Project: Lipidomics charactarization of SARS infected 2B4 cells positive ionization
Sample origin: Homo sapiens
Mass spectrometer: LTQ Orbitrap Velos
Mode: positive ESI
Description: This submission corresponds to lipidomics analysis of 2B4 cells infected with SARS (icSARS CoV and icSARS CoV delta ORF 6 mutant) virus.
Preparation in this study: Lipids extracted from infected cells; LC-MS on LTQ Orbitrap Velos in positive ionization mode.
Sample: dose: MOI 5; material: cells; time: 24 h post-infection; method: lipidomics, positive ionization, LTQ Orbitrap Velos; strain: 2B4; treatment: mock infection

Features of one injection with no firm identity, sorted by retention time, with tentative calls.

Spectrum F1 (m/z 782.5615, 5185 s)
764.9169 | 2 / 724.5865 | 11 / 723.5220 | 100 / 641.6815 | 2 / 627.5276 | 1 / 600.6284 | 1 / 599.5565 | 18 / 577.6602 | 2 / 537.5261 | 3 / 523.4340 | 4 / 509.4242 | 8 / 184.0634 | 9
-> Composition C42H82NNaO8P+; not identified further. Likely class: Glycerophospholipids. A better scan would help confirm this.
Annotated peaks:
599.5565 = C37H75O5+
723.5220 = C40H77NaO7P+ loss of C2H5NO

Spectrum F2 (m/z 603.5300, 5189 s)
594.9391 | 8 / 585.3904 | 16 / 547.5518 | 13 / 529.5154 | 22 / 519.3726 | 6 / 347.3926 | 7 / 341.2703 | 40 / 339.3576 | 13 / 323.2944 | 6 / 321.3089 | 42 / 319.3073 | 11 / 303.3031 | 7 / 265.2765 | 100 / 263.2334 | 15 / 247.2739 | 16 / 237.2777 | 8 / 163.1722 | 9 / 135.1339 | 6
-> Tentative composition C39H71O4+.

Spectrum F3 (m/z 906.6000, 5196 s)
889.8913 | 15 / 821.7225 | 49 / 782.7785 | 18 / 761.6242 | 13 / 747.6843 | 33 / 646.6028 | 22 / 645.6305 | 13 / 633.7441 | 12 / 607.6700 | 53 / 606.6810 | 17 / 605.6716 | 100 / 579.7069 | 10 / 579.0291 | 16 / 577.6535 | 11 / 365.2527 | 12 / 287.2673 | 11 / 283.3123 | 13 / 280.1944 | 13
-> Tentative composition C47H89NO13P+. This ion alone may not settle the call.
